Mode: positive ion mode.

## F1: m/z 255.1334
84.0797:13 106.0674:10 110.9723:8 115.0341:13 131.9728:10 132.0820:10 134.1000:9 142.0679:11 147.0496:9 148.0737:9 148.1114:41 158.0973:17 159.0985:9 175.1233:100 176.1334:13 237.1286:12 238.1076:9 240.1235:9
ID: Tentative composition C12H19N2O4+. tR 0.8 min.
Annotated peaks: m/z 238.1076 C12H16NO4+ | m/z 175.1233 C11H15N2+ | m/z 148.1114 C10H14N+ | m/z 84.0797 C5H10N+
Chance of each structure for C12H18N2O4 [M+H]+: pyrraline, NC(CCCCn1c(C=O)ccc1CO)C(=O)O 0.22 | not listed 0.78

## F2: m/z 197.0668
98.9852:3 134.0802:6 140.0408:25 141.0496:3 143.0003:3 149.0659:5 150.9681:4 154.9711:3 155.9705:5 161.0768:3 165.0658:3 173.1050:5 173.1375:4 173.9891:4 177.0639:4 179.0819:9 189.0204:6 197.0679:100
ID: Ion formula C7H9N4O3+; adduct and structure open. This scan alone may not settle the call. tR 0.8 min.

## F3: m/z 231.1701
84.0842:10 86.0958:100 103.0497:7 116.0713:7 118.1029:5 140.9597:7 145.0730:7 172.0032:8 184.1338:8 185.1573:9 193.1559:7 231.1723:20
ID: C11H23N2O3+; most likely C11H22N2O3 as [M+H]+. No structure assigned. tR 0.9 min.
Annotated peaks: m/z 231.1723 C11H23N2O3+ (precursor) | m/z 184.1338 C10H18NO2+ | m/z 116.0713 C5H10NO2+ | m/z 103.0497 C3H7N2O2+ | m/z 86.0958 C5H12N+

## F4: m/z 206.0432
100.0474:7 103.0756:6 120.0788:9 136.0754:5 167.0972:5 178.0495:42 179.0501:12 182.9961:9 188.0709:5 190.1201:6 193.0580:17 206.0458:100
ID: Formula: undetermined. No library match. tR 1.1 min.

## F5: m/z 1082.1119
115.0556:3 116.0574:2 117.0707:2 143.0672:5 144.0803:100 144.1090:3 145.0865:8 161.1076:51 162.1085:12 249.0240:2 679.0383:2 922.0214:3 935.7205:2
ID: Fragments with one fitting formula: 161.1076 C10H13N2+, 144.0803 C10H10N+. Formula: undetermined. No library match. tR 1.2 min.

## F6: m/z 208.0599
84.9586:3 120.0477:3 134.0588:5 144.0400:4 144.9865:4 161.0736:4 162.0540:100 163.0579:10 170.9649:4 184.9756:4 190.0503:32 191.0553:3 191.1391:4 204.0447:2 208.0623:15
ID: C10H10NO4+; most likely C10H9NO4 as [M+H]+. No structure assigned. This scan alone may not settle the call. tR 1.5 min.
Annotated peaks: m/z 208.0623 C10H10NO4+ (precursor) | m/z 190.0503 C10H8NO3+ | m/z 162.0540 C9H8NO2+ | m/z 134.0588 C8H8NO+
Chance of each structure for C10H9NO4 [M+H]+: 2-(6-hydroxy-2-oxo-1,3-dihydroindol-3-yl)acetic acid, O=C(O)CC1C(=O)Nc2cc(O)ccc21 0.15 | 2-(5-hydroxy-2-oxo-1,3-dihydroindol-3-yl)acetic acid, O=C(O)CC1C(=O)Nc2ccc(O)cc21 (in silico) 0.06 | not listed 0.79

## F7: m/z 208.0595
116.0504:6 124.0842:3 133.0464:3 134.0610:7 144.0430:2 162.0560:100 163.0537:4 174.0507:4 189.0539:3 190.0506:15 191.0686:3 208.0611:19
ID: Ion formula C10H10NO4+; adduct and structure open. This scan alone may not settle the call. tR 1.6 min.

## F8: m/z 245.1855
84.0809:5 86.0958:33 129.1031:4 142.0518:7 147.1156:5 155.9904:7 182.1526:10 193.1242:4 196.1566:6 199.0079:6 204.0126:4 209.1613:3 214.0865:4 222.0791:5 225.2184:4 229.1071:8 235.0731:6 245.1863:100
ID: Tentative composition C12H25N2O3+. tR 1.7 min.

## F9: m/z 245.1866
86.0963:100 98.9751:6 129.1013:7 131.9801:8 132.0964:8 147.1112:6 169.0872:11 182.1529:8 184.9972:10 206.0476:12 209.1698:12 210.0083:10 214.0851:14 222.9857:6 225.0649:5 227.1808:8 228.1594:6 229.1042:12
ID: Tentative composition C12H25N2O3+. tR 1.7 min.
Annotated peaks: m/z 228.1594 C12H22NO3+ | m/z 182.1529 C11H20NO+ | m/z 129.1013 C6H13N2O+ | m/z 86.0963 C5H12N+

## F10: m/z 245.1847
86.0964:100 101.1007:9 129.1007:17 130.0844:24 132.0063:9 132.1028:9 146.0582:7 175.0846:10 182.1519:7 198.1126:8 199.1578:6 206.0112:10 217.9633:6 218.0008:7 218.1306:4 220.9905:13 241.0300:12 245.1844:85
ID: C12H25N2O3+; most likely C12H24N2O3 as [M+H]+. No structure assigned. Likely class: Carboxylic acids and derivatives. This scan alone may not settle the call. tR 1.7 min.
Annotated peaks: m/z 245.1844 C12H25N2O3+ (precursor) | m/z 86.0964 C5H12N+
Chance of each structure for C12H24N2O3 [M+H]+: Leucylleucine, CC(C)CC(N)C(=O)NC(CC(C)C)C(=O)O 0.09 | H-Leu-Ile-OH, CCC(C)C(NC(=O)C(N)CC(C)C)C(=O)O 0.06 | not listed 0.85

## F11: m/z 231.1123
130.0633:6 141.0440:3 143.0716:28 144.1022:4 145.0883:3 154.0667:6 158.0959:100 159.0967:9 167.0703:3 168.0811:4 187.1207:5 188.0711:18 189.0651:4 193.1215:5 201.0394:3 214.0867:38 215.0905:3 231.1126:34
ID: [M+H]+ of C13H14N2O2, probably Tetrahydroharman-3-carboxylic acid, CC1NC(C(=O)O)Cc2c1[nH]c1ccccc21. Likely class: Harmala alkaloids. tR 1.8 min.
Annotated peaks: m/z 231.1126 C13H15N2O2+ (precursor) | m/z 214.0867 C13H12NO2+ | m/z 188.0711 C11H10NO2+ | m/z 168.0811 C12H10N+ | m/z 158.0959 C11H12N+
Chance of each structure for C13H14N2O2 [M+H]+: Tetrahydroharman-3-carboxylic acid, CC1NC(C(=O)O)Cc2c1[nH]c1ccccc21 0.71 | not listed 0.29

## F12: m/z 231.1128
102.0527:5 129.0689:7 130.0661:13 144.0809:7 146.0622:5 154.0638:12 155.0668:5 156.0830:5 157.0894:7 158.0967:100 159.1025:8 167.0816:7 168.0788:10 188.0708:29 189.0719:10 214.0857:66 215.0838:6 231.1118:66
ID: [M+H]+ of C13H14N2O2, probably Tetrahydroharman-3-carboxylic acid, CC1NC(C(=O)O)Cc2c1[nH]c1ccccc21. Likely class: Harmala alkaloids. This scan alone may not settle the call. tR 1.8 min.
Annotated peaks: m/z 231.1118 C13H15N2O2+ (precursor) | m/z 214.0857 C13H12NO2+ | m/z 188.0708 C11H10NO2+ | m/z 167.0816 C8H11N2O2+ | m/z 158.0967 C11H12N+ | m/z 154.0638 C11H8N+ | m/z 144.0809 C10H10N+ | m/z 129.0689 C10H9+
Chance of each structure for C13H14N2O2 [M+H]+: Tetrahydroharman-3-carboxylic acid, CC1NC(C(=O)O)Cc2c1[nH]c1ccccc21 0.77 | not listed 0.23

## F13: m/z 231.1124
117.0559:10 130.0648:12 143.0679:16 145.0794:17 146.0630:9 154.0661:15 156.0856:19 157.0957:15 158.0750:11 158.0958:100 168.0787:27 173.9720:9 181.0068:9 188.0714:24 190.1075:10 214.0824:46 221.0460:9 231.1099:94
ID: Fragments with one fitting formula: 158.0958 C11H12N+, 130.0648 C9H8N+. Formula: undetermined. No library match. tR 1.8 min.

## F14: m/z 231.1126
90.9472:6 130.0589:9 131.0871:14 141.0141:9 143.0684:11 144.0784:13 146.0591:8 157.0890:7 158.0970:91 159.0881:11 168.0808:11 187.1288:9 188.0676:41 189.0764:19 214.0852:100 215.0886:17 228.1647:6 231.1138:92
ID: [M+H]+ of C13H14N2O2, probably Tetrahydroharman-3-carboxylic acid, CC1NC(C(=O)O)Cc2c1[nH]c1ccccc21. Likely class: Harmala alkaloids. This scan alone may not settle the call. tR 1.8 min.
Annotated peaks: m/z 231.1138 C13H15N2O2+ (precursor) | m/z 214.0852 C13H12NO2+ | m/z 168.0808 C12H10N+ | m/z 158.0970 C11H12N+ | m/z 146.0591 C9H8NO+
Chance of each structure for C13H14N2O2 [M+H]+: Tetrahydroharman-3-carboxylic acid, CC1NC(C(=O)O)Cc2c1[nH]c1ccccc21 0.77 | not listed 0.23

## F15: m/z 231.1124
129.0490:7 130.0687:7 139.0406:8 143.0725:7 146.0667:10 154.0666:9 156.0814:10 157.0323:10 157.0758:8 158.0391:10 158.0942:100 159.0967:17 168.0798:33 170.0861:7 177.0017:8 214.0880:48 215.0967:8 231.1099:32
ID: Ion formula C13H15N2O2+; adduct and structure open. This scan alone may not settle the call. Much of the strong signal is not assigned to this ion. tR 1.8 min.

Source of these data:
Organism or sample type: Homo sapiens
Instrument: maXis
Extract: methanol-water (1:1)
Material: feces
Clinical group: healthy
Method: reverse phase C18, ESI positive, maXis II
Data set: twin study
